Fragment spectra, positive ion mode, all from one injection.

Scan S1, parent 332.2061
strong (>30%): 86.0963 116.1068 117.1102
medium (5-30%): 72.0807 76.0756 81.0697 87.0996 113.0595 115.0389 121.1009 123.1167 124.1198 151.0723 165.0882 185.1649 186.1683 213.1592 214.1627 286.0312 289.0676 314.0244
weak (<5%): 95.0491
Tentative composition C16H30NO6+. Observed at 2.7 min.

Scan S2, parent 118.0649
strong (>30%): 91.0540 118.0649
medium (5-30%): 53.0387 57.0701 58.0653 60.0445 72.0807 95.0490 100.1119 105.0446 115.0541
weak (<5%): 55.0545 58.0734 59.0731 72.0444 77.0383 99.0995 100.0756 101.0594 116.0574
Tentative composition C8H8N+. This scan alone may not settle the call. Observed at 2.7 min.

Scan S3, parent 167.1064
strong (>30%): 79.0541 [C6H7+ (C4H8O2 lost)] 84.9595 93.0697 [C7H9+ (C3H6O2 lost)] 107.0854 [C8H11+ (C2H4O2 lost)] 121.1010 [C9H13+ (CH2O2 lost)] 123.0802 [C8H11O+ (C2H4O lost)] 125.0595 [C7H9O2+ (C3H6 lost)] 149.0959 [C10H13O+ (H2O lost)] 167.1062 [precursor]
medium (5-30%): 67.0542 [C5H7+] 81.0697 [C6H9+ (C4H6O2 lost)] 83.0490 [C5H7O+ (C5H8O lost)] 95.0854 [C7H11+ (C3H4O2 lost)] 97.0646 [C6H9O+ (C4H6O lost)] 102.9701 105.0697 [C8H9+ (C2H6O2 lost)] 111.0439 [C6H7O2+ (C4H8 lost)] 120.9806 122.1042 131.0853 [C10H11+ (2 H2O lost)] 143.9965 150.0903
Ion C10H15O2+, likely [M+H]+ of C10H14O2; structure open. Observed at 2.7 min.
Ranked candidates for C10H14O2 [M+H]+: Perillic acid, C=C(C)C1CC=C(C(=O)O)CC1 0.10; myrtenic acid, CC1(C)C2CC=C(C(=O)O)C1C2 0.06; other 0.84

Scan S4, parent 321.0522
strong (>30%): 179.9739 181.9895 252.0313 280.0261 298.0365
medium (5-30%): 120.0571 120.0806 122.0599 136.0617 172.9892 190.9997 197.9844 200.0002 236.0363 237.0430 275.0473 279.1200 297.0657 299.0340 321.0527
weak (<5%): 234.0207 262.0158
Reads as iron adduct ion (FeC13H17N2O4+). Observed at 2.7 min.

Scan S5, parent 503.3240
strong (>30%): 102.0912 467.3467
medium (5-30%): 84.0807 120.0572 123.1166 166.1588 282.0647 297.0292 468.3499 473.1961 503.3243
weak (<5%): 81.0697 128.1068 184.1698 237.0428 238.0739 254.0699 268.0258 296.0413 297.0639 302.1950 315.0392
Losses from the precursor: HCl to 467.3467. Small ions: 166.1588 C11H20N+, 123.1166 C9H15+, 102.0912 C5H12NO+, 84.0807 C5H10N+. Often a marker: 84.0807 (lysine or pipecolate immonium); isomers are possible. Observed at 2.7 min.

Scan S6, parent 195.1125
strong (>30%): 149.1069 [C9H13N2+ (CH2O2 lost)] 150.0910 [C9H12NO+ (CH3NO lost)] 165.0880 177.1025 [C10H13N2O+ (H2O lost)] 195.1134 [precursor]
medium (5-30%): 93.0697 [C7H9+] 107.0853 [C8H11+ (C2H4N2O2 lost)] 113.9635 120.0805 [C8H10N+ (C2H5NO2 lost)] 123.0914 [C7H11N2+ (C3H4O2 lost)] 125.0595 [C7H9O2+ (C3H6N2 lost)] 131.9740 135.0803 [C9H11O+ (CH4N2O lost)] 136.0387 [C7H6NO2+ (C3H9N lost)] 137.0959 [C9H13O+ (CH2N2O lost)] 142.0371 149.0958 151.0425 163.0724 177.0543 177.1256 178.0858 [C10H12NO2+ (NH3 lost)]
Ion C10H15N2O2+, likely [M+H]+ of C10H14N2O2; structure open. Observed at 2.7 min.
Ranked candidates for C10H14N2O2 [M+H]+: 3-ethyl-4-(1H-imidazol-5-ylmethyl)oxolan-2-one, CCC1C(=O)OCC1Cc1cnc[nH]1 0.06; Laccarin, CC(O)=C1C(O)=NC2C1=NCCC2C 0.04; CCc1c(C(=O)O)nc2n1CCCC2 (in silico) 0.04; other 0.86

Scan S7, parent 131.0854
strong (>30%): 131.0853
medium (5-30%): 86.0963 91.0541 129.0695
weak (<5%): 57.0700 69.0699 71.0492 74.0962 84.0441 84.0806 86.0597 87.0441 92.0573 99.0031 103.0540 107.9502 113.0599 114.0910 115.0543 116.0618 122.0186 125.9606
Losses from the precursor: C2H4 to 103.0540. Small ions: 129.0695 C10H9+, 103.0540 C8H7+, 91.0541 C7H7+. Often a marker: 91.0541 (benzyl or tropylium); isomers are possible. Observed at 2.7 min.

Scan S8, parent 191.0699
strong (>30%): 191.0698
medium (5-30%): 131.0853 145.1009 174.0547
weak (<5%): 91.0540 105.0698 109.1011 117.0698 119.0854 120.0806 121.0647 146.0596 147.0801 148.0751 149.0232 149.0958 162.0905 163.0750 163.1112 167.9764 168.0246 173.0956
Losses from the precursor: CO to 163.0750, C3H6 to 149.0232. Small ions: 131.0853 C10H11+, 121.0647 C8H9O+, 119.0854 C9H11+, 117.0698 C9H9+, 105.0698 C8H9+, 91.0540 C7H7+. Observed at 2.7 min.

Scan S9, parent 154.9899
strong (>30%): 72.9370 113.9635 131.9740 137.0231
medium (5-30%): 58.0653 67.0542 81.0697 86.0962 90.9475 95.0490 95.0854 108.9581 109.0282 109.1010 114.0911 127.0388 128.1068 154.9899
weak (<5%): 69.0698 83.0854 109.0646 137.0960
Reads as iron adduct ion (FeC4H7N2O+). Observed at 2.8 min.

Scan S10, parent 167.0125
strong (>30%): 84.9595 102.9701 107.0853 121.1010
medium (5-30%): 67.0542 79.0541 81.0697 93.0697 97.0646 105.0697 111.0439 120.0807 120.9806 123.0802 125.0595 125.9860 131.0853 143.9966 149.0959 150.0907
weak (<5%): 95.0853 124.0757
Reads as calcium adduct ion (CaC5H7N2O2+). This scan alone may not settle the call. Observed at 2.8 min.

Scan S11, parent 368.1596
strong (>30%): 136.0755 [C8H10NO+] 188.0703 [C11H10NO2+]
medium (5-30%): 130.0649 [C9H8N+] 144.0805 [C10H10N+] 159.0914 [C10H11N2+] 205.0969 [C11H13N2O2+] 351.1328 [C20H19N2O4+ (NH3 lost)] 368.1596 [precursor]
weak (<5%): 91.0541 119.0491 [C8H7O+] 132.0806 137.0789 146.0600 151.0725 170.0597 [C11H8NO+] 189.0739 191.0815 260.1074 323.1369
Likely YW dipeptide, NC(Cc1ccc(O)cc1)C(=O)NC(Cc1c[nH]c2ccccc12)C(=O)O or a close isomer (C20H21N3O4, [M+H]+). Likely class: Carboxylic acids and derivatives. Observed at 2.8 min.
Ranked candidates for C20H21N3O4 [M+H]+: YW dipeptide, NC(Cc1ccc(O)cc1)C(=O)NC(Cc1c[nH]c2ccccc12)C(=O)O 0.74; other 0.26

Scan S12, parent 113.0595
strong (>30%): 69.0335 [C4H5O+ (C2H4O lost)] 113.0595 [precursor]
medium (5-30%): 67.0543 [C5H7+ (CH2O2 lost)] 68.0495 69.0699 [C5H9+ (CO2 lost)] 72.9370 79.0542 90.9475 96.0806
weak (<5%): 57.0336 70.0287 70.0366 70.0651 71.0491 [C4H7O+ (C2H2O lost)] 72.0444 72.0806 85.0647 95.0491 [C6H7O+ (H2O lost)] 95.0854 96.0079 97.0649 108.9582
[M+H-H2O]+ of C6H10O3; best candidate, uncertain: (Hydroxyethyl)methacrylate, C=C(C)C(=O)OCCO. Observed at 2.8 min.
Ranked candidates for C6H10O3 [M+H-H2O]+: (Hydroxyethyl)methacrylate, C=C(C)C(=O)OCCO 0.65; other 0.35

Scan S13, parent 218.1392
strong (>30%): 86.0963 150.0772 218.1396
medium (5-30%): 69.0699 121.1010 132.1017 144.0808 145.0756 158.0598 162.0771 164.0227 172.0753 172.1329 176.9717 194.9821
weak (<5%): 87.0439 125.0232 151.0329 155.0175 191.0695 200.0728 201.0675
Ion formula C10H20NO4+; adduct and structure open. Observed at 2.8 min.

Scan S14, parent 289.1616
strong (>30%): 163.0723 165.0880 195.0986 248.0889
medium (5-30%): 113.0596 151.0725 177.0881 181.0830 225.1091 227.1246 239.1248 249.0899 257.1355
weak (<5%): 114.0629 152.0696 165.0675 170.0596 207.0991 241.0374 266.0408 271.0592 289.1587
Tentative composition C10H21N6O4+. Observed at 2.8 min.

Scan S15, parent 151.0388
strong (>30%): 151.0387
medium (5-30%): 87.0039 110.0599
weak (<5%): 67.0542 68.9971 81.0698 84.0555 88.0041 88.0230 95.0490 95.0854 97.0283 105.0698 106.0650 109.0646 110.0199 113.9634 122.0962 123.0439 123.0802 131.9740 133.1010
Ion formula C8H7O3+; adduct and structure open. This ion alone may not settle the call. Observed at 2.8 min.

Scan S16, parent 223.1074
strong (>30%): 145.0757 [C9H9N2+ (C2H6O3 lost)] 163.0863 [C9H11N2O+ (C2H4O2 lost)] 181.0853 [C10H13O3+ (CH2N2 lost)]
medium (5-30%): 58.0645 [C3H8N+] 111.0439 [C6H7O2+] 113.9635 119.0489 [C8H7O+] 131.9741 133.0758 [C8H9N2+ (C3H6O3 lost)] 135.0910 [C8H11N2+ (C3H4O3 lost)] 141.9585 145.0645 [C10H9O+ (CH6N2O2 lost)] 159.9689 177.0902 178.1222 183.1010 [C10H15O3+ (CN2 lost)] 200.9721 205.0490 205.1005 206.0806 [C11H12NO3+ (NH3 lost)] 223.1108
weak (<5%): 135.0799 [C9H11O+ (C2H4N2O2 lost)]
Ion C11H15N2O3+, likely [M+H]+ of C11H14N2O3; structure open. Observed at 2.8 min.

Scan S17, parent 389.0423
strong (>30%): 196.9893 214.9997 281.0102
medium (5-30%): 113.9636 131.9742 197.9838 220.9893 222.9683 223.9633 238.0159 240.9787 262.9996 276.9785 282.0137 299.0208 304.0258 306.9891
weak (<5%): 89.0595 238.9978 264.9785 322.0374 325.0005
Reads as iron adduct ion (FeC16H17N2O6+). Observed at 2.8 min.

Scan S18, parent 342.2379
strong (>30%): 86.0962 [C5H12N+] 116.0704 [C5H10NO2+] 199.1801 [C11H23N2O+]
medium (5-30%): 70.0651 [C4H8N+] 143.0939 198.1121 [C10H16NO3+] 202.1072 [C9H16NO4+] 211.0712 227.1749 [C12H23N2O2+] 243.1460
weak (<5%): 81.0698 84.0441 117.0739 123.1166 [C9H15+] 126.0548 145.0488 151.0386 154.0494 183.0759 [C8H11N2O3+] 200.1834 229.1542 279.0151
Tentatively Ile-Ile-Pro, CCC(C)C(N)C(=O)NC(C(=O)N1CCCC1C(=O)O)C(C)CC or a related isomer (C17H31N3O4, [M+H]+). Likely class: Carboxylic acids and derivatives. Observed at 2.8 min.
Ranked candidates for C17H31N3O4 [M+H]+: Ile-Ile-Pro, CCC(C)C(N)C(=O)NC(C(=O)N1CCCC1C(=O)O)C(C)CC 0.25; Ile-Leu-Pro, CCC(C)C(N)C(=O)NC(CC(C)C)C(=O)N1CCCC1C(=O)O 0.08; Leu-Ile-Pro, CCC(C)C(NC(=O)C(N)CC(C)C)C(=O)N1CCCC1C(=O)O 0.05; Leu-Leu-Pro, CC(C)CC(N)C(=O)NC(CC(C)C)C(=O)N1CCCC1C(=O)O 0.05; other 0.57

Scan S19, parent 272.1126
strong (>30%): 226.1070 [C11H16NO4+ (CH2O2 lost)] 244.1176 [C11H18NO5+ (CO lost)] 272.1126 [precursor]
medium (5-30%): 102.0912 [C5H12NO+] 123.1167 [C9H15+] 128.0704 [C6H10NO2+] 138.0910 [C8H12NO+] 165.0881 166.0578 184.0964 [C9H14NO3+ (C3H4O3 lost)] 227.1103 230.0784 245.1210
weak (<5%): 81.0698 114.0912 116.1068 146.1171 163.0726 165.0550 168.1014 195.0990 253.0965
Ion C12H18NO6+, likely [M+H]+ of C12H17NO6; structure open. This scan alone may not settle the call. Observed at 2.9 min.

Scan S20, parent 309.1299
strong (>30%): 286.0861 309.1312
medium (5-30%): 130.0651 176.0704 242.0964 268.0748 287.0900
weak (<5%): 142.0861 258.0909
Tentative composition C14H22NaO6+. This ion alone may not settle the call. Some main peaks are unassigned, so the spectrum may be mixed. Observed at 2.9 min.

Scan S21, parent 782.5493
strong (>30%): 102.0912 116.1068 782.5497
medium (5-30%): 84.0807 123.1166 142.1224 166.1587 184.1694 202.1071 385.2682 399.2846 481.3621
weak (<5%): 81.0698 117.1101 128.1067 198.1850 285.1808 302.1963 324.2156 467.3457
Small ions: 166.1587 C11H20N+, 142.1224 C8H16NO+, 123.1166 C9H15+, 116.1068 C6H14NO+, 102.0912 C5H12NO+, 84.0807 C5H10N+. Often a marker: 84.0807 (lysine or pipecolate immonium); isomers are possible. Observed at 2.9 min.

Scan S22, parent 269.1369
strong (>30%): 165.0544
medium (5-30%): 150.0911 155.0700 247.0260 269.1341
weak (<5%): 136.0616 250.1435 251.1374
Candidate ion formulas, none certain: C14H21O5+ 0.09. Small ions: 155.0700 C8H11O3+, 150.0911 C9H12NO+. Observed at 2.9 min.

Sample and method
Source: Alternaria
Mass spectrometer: Q Exactive
Study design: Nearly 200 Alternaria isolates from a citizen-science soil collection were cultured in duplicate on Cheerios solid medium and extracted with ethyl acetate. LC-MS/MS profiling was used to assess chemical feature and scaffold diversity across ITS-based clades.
Time: 3 weeks
Method: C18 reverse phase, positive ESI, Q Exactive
Extract: ethyl acetate
Material: fungal culture extract
Project: Chemical and Genetic Fungal Diversity
